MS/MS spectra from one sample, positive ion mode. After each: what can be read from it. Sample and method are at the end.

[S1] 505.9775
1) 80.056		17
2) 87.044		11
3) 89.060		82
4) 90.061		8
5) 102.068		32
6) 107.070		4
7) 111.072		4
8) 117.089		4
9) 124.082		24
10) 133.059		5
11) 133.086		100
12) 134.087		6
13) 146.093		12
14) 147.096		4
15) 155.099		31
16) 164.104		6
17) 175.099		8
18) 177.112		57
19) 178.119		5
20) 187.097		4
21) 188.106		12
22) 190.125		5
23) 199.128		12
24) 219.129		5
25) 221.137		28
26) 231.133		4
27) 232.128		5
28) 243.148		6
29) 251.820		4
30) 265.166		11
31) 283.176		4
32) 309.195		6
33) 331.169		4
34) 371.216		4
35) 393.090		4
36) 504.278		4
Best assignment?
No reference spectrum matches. No confident formula. Small ions: 89.060 C4H9O2+, 87.044 C4H7O2+. Retention time: 3.8 min.

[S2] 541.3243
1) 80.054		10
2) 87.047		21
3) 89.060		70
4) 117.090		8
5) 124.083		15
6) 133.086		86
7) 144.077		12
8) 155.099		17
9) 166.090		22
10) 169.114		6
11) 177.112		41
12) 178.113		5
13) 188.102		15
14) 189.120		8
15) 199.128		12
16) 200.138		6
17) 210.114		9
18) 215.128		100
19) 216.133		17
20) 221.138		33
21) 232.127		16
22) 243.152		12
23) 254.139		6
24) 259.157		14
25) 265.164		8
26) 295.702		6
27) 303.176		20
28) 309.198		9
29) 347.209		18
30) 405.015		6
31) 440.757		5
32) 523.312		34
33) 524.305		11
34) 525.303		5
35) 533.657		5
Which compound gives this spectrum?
C25H49O12+; most likely C25H48O12 as [M+H]+. No structure assigned. A better scan would help confirm this. Retention time: 3.8 min.
Possible structures for C25H48O12 [M+H]+ (probability): O=C(O)CCCCCCCC(=O)OCCOCCOCCOCCOCCOCCOCCOCCO (in silico), p=0.15; other, p=0.85

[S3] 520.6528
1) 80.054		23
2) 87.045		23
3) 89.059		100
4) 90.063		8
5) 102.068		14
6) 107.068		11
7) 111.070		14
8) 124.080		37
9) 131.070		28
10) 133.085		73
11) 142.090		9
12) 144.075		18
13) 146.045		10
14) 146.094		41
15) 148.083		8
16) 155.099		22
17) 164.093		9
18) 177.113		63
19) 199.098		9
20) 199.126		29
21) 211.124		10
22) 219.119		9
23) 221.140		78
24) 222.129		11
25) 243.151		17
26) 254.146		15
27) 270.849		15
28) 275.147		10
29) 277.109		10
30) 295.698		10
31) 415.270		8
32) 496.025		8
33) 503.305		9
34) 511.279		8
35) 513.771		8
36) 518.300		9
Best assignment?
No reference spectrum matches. No confident formula. Small ions: 89.059 C4H9O2+, 87.045 C4H7O2+. Retention time: 3.8 min.

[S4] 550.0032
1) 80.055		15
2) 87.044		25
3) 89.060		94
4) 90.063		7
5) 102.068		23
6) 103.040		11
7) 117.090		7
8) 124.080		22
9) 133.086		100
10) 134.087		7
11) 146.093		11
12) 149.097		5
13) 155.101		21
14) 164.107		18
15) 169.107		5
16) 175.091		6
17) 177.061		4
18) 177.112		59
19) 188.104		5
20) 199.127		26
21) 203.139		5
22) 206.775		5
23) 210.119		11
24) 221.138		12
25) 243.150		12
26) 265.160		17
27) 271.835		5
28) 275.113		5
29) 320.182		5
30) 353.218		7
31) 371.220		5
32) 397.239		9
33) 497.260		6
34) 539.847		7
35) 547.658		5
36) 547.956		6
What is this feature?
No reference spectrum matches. No confident formula. Small ions: 164.107 C10H14NO+, 89.060 C4H9O2+, 87.044 C4H7O2+. Retention time: 3.9 min.

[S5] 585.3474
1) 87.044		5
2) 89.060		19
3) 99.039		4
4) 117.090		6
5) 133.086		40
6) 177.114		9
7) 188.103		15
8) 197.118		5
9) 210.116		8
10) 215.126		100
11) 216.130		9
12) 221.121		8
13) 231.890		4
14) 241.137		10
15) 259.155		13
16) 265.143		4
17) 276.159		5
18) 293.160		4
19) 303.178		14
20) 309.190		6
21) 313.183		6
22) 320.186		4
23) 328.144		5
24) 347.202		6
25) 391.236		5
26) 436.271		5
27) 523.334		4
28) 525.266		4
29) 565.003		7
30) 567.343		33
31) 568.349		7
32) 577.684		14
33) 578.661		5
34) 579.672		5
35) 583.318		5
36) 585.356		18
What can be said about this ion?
Ion formula probably C27H53O13+. A better scan would help confirm this. Retention time: 3.9 min.
Possible structures for C27H52O13 [M+H]+ (probability): C#CCOCCOCCOCCOCCOCCOCCOCCOCCOCCOCCOCCOCCO, p=0.24; other, p=0.76

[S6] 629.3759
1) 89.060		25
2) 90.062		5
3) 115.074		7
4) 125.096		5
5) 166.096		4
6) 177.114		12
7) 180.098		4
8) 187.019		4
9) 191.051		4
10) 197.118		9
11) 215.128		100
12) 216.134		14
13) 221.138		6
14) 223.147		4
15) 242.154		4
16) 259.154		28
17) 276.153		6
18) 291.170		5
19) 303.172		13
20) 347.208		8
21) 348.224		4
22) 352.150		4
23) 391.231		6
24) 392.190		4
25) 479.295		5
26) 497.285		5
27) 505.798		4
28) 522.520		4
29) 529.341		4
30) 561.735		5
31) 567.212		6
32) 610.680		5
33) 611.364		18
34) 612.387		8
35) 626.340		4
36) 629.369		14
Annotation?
C29H57O14+; most likely C29H56O14 as [M+H]+. No structure assigned. A better scan would help confirm this. Retention time: 3.9 min.
Possible structures for C29H56O14 [M+H]+ (probability): C#CCOCCOCCOCCOCCOCCOCCOCCOCCOCCOCCOCCOCCOCCO, p=0.31; other, p=0.69

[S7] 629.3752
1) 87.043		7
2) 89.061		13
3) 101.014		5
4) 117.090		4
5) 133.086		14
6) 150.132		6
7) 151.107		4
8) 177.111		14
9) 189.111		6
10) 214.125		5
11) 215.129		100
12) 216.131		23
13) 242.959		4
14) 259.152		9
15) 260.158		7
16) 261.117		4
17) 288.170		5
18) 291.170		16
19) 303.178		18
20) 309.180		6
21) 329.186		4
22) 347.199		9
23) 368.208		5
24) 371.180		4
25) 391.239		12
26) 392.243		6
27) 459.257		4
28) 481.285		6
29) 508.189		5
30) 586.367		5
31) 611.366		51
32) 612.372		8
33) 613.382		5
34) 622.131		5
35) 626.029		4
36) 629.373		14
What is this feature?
Ion formula probably C29H57O14+. A better scan would help confirm this. Retention time: 3.9 min.

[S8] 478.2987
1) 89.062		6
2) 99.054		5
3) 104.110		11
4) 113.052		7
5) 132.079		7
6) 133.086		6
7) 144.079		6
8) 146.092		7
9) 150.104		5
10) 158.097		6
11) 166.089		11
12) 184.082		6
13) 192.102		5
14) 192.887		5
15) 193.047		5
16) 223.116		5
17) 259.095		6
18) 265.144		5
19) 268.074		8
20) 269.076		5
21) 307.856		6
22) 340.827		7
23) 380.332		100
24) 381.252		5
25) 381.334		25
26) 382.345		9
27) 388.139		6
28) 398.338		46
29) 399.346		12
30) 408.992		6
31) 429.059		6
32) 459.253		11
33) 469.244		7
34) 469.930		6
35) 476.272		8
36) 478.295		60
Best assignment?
Ion formula probably C27H44NO4S+. Retention time: 3.9 min.

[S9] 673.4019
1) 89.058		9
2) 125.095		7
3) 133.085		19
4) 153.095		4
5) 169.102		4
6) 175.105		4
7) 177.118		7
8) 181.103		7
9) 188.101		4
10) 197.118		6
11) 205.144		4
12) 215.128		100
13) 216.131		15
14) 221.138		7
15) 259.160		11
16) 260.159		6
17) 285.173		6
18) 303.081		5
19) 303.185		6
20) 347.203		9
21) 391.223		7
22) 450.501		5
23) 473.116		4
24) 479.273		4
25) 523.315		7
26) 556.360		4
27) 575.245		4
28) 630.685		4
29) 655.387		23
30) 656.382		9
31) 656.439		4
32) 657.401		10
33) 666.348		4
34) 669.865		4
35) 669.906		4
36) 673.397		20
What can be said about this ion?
Ion formula probably C31H61O15+. A better scan would help confirm this. Retention time: 3.9 min.

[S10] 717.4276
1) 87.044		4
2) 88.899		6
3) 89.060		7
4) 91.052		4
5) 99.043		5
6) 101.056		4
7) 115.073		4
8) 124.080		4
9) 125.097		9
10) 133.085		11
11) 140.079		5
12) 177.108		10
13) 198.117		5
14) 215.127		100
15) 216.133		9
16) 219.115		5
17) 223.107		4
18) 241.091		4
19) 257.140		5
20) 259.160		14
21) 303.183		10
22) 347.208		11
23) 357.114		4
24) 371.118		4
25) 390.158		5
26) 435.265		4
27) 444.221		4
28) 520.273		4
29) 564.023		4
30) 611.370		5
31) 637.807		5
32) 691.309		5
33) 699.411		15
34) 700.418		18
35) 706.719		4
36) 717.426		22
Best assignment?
Ion formula probably C33H65O16+. A better scan would help confirm this. Retention time: 4.0 min.

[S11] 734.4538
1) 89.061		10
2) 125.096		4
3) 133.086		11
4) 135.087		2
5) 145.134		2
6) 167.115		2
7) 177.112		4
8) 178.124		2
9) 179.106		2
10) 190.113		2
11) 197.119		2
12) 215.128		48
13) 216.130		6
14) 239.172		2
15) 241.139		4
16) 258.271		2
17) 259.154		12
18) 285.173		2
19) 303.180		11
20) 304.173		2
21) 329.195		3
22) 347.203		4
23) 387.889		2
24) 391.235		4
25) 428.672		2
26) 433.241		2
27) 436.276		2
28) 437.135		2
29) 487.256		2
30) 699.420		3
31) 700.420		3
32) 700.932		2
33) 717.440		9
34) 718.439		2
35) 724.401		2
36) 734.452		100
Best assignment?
C33H68NO16+; most likely C33H64O16 as [M+NH4]+. No structure assigned. Retention time: 4.0 min.

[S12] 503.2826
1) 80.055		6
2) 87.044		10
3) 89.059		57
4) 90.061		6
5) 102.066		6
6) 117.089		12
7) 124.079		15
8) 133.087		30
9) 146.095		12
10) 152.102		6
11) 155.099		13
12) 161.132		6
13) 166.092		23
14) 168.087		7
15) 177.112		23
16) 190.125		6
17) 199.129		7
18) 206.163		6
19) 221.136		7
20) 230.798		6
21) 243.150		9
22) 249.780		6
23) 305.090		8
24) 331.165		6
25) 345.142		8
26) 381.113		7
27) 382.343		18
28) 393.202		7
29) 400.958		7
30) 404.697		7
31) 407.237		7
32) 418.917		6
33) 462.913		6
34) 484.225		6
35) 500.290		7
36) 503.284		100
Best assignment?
Ion formula probably C23H44NaO10+. This ion alone may not settle the call. Retention time: 4.0 min.

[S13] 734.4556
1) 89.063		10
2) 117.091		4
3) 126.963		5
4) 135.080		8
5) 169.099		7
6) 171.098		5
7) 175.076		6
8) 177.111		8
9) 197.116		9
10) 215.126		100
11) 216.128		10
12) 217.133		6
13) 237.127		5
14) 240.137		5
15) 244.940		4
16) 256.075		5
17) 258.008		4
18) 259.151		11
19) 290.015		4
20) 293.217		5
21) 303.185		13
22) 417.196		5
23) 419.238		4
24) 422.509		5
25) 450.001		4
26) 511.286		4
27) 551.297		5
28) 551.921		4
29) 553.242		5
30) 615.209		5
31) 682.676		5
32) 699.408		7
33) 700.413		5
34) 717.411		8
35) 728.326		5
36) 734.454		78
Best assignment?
C33H68NO16+; most likely C33H64O16 as [M+NH4]+. No structure assigned. A better scan would help confirm this. Retention time: 4.0 min.
Possible structures for C33H64O16 [M+NH4]+ (probability): O=C(O)CCCCCCCC(=O)OCCOCCOCCOCCOCCOCCOCCOCCOCCOCCOCCOCCO (in silico), p=0.16; other, p=0.84

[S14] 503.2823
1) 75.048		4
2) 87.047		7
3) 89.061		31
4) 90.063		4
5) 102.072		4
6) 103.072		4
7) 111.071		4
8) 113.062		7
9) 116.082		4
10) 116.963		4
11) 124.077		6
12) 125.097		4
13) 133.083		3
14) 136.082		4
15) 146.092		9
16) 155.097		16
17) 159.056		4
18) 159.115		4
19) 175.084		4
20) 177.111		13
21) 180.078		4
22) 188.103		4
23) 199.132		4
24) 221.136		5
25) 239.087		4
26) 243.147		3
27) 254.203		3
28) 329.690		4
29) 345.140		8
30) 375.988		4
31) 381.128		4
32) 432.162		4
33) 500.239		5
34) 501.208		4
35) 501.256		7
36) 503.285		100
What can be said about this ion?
Ion formula probably C23H44NaO10+. This ion alone may not settle the call. Retention time: 4.0 min.

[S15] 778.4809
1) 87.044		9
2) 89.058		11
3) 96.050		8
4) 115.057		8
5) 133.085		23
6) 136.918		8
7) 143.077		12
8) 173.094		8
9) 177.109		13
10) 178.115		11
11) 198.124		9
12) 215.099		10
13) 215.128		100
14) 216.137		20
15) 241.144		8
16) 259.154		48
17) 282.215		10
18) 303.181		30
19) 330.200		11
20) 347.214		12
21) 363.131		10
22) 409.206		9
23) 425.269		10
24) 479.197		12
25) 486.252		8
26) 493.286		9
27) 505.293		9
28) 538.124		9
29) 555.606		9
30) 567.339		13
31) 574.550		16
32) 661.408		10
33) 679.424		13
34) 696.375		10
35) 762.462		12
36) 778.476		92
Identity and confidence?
Ion formula C35H72NO17+; adduct and structure open. A better scan would help confirm this. Retention time: 4.0 min.

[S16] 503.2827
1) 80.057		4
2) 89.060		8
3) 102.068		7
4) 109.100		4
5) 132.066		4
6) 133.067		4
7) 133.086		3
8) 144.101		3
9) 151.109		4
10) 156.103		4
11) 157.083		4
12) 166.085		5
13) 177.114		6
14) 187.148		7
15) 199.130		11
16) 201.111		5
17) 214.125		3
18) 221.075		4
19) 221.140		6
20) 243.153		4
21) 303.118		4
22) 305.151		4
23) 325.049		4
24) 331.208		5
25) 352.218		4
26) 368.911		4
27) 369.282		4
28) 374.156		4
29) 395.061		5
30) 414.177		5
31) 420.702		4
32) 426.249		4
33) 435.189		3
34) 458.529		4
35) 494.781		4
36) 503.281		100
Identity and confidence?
Ion formula probably C23H44NaO10+. This ion alone may not settle the call. Retention time: 4.0 min.

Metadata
Species: Homo sapiens
MS platform: maXis impact HD
Preparation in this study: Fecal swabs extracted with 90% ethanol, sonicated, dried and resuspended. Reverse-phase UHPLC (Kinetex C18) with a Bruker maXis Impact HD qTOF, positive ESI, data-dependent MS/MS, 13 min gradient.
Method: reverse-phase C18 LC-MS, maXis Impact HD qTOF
Extract: 90% ethanol-water
Material: stool (fecal swab)
Dataset: American Gut Phase 1 - Metabolomics
Accession: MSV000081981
